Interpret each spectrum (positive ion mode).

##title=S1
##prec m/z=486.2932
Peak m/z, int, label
104.1046, 17.9, 
120.9641, 7.0, 
176.9898, 47.2, C3H7NaO5P+
184.0695, 11.9, 
363.2878, 7.9, 
425.2405, 11.2, C21H39NaO5P+ loss of C2H7NO
443.2511, 100.0, C21H41NaO6P+ loss of C2H5N
444.2547, 26.5, 
445.2618, 8.8, 
483.3626, 10.3, 
Likely the lipid LPE O-18:2 (C23H46NO6P, [M+Na]+). (p = 0.86). It comes off at 404 s.

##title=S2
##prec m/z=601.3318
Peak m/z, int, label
98.9826, 4.0, 
155.0082, 14.8, C3H8O5P+
173.0206, 5.0, 
261.0332, 3.6, 
267.2660, 3.7, 
341.3030, 100.0, C21H41O3+
342.3062, 24.4, 
Likely the lipid LPI 18:0 (C27H53O12P, [M+H]+). (p = 0.78). It comes off at 411 s.

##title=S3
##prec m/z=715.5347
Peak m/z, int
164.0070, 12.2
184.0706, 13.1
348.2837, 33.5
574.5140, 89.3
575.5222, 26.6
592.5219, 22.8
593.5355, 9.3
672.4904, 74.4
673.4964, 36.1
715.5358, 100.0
Ranked ion formulas (unconfirmed): C39H76N2O7P+, score 0.51. If right, neutral C39H75N2O7P, [M+H]+. Assuming C39H76N2O7P+: fragments: 672.4904 C37H71NO7P+, 592.5219 C37H70NO4+, 574.5140 C37H68NO3+. Losses from the precursor: C2H8NO4P to 574.5140. It comes off at 434 s.

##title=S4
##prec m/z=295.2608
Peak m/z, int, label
97.0640, 5.0, C6H9O+ loss of C13H26O
107.0841, 5.0, C8H11+ loss of C11H24O2
113.0587, 9.1, C6H9O2+ loss of C13H26
133.1019, 4.8, 
279.2289, 12.5, C18H31O2+ loss of CH4
295.2608, 100.0, C19H35O2+ precursor
Tentative composition C19H35O2+. This scan alone may not settle the call. (p = 0.78). It comes off at 445 s.

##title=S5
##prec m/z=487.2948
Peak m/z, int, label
219.1099, 11.8, 
245.1247, 11.2, 
260.1474, 10.9, 
263.0451, 36.7, C13H12O4P+
264.0497, 9.2, 
319.1078, 53.5, C17H20O4P+ loss of C12H24
320.1125, 12.9, 
375.1686, 100.0, C21H28O4P+ loss of C8H16
376.1712, 20.0, 
485.1109, 49.5, 
[M+H]+ of C29H43O4P; best candidate, uncertain: CC(C)(C)c1cc2c(c(C(C)(C)C)c1)OP(=O)(O)Oc1c(cc(C(C)(C)C)cc1C(C)(C)C)C2. Class: Organic phosphoric acids and derivatives. (p = 0.57). It comes off at 455 s.
Structure candidates for C29H43O4P [M+H]+, most likely first: CC(C)(C)c1cc2c(c(C(C)(C)C)c1)OP(=O)(O)Oc1c(cc(C(C)(C)C)cc1C(C)(C)C)C2 0.57 | not listed 0.43

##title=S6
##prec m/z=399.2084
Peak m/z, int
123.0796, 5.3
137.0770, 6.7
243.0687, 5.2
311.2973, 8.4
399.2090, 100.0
Tentative composition C23H31N2O2S+. This scan alone may not settle the call. It comes off at 487 s.

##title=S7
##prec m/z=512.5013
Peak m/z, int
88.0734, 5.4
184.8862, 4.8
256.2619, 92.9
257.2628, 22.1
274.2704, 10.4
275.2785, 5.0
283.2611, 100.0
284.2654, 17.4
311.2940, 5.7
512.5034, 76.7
Ranked ion formulas (unconfirmed): C32H66NO3+, score 0.83. If right, neutral C32H65NO3, [M+H]+. Assuming C32H66NO3+: fragment formulas: 283.2611 C18H35O2+, 274.2704 C16H36NO2+, 256.2619 C16H34NO+. It comes off at 535 s.

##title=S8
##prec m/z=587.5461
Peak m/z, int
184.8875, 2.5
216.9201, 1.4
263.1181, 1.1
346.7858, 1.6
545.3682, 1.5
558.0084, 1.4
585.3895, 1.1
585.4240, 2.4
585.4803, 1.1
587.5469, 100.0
The ion is C36H72N2NaO2+. Another ion of the same compound would help confirm this. It comes off at 569 s.

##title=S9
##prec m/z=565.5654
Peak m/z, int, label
281.2907, 18.4, 
282.2779, 100.0, C18H36NO+
283.2809, 19.3, 
299.3026, 23.8, C18H39N2O+
300.3024, 6.9, 
309.3256, 12.1, C20H41N2+
310.3092, 83.0, C20H40NO+
311.3112, 21.6, 
327.3359, 22.1, C20H43N2O+
565.5623, 5.6, C36H73N2O2+ precursor
[M+H]+ of C36H72N2O2; probably N-[2-(hexadecanoylamino)ethyl]octadecanamide, CCCCCCCCCCCCCCCCCC(=O)NCCNC(=O)CCCCCCCCCCCCCCC or a near isomer. Class: Fatty Acyls. (p = 0.73). It comes off at 572 s.
Structure candidates for C36H72N2O2 [M+H]+, most likely first: N-[2-(hexadecanoylamino)ethyl]octadecanamide, CCCCCCCCCCCCCCCCCC(=O)NCCNC(=O)CCCCCCCCCCCCCCC 0.73 | not listed 0.27

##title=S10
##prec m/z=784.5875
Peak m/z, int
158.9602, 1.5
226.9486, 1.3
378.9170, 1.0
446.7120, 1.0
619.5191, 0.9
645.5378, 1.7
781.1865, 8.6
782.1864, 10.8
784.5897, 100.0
The ion is C42H83NNaO10+. Another ion of the same compound would help confirm this. It comes off at 585 s.

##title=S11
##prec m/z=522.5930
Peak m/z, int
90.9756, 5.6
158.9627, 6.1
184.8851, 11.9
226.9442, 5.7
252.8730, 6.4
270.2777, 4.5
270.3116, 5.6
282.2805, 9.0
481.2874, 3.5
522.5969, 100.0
Likely inorganic or metal-containing ion. (p = 0.80). It comes off at 586 s.

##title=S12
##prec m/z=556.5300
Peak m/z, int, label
226.9485, 25.8, 
252.2657, 25.7, C17H34N+
256.2628, 28.7, C16H34NO+
264.2660, 100.0, C18H34N+
265.2673, 26.6, 
282.2768, 86.4, C18H36NO+
300.2863, 56.1, C18H38NO2+
538.5173, 76.8, C34H68NO3+ loss of H2O
539.5237, 37.9, 
553.6358, 26.6, 
A weak lead: Cer 34:0;O3, C34H69NO4, [M+H]+. (p = 0.56). It comes off at 612 s.

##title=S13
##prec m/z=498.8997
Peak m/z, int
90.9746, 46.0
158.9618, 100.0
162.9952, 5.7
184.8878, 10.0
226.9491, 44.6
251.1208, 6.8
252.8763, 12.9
Likely salt cluster ion: C7H3O10F6Na6+. (p = 0.96). It comes off at 615 s.

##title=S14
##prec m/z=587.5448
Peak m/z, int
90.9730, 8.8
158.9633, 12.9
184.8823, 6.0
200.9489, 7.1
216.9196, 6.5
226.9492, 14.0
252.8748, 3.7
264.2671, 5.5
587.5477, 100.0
Likely inorganic or metal-containing ion. (p = 0.80). It comes off at 619 s.

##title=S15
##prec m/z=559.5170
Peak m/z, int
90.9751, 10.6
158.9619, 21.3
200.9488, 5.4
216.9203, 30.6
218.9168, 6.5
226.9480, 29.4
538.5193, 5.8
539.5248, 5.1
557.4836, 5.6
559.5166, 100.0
Likely inorganic or metal-containing ion. (p = 0.80). It comes off at 632 s.

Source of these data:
Species: Mus musculus
MS platform: maXis
Study design: Fecal metabolomics of mice in a study of how CRTAM modulation affects the balance between gut microbiota and the mucosal immune system, at baseline and during enteric Salmonella infection. Fecal samples were collected from individual mice at several days around infection, alongside extraction blanks.
Sample: sex: female; time: day 15; health: unhealthy (Salmonella infected); treatment: Salmonella infection; extract: 50% methanol; method: C18 reverse phase, positive ESI, Bruker maXis Impact; material: feces
Project: SEED - Mouse Fecal Samples
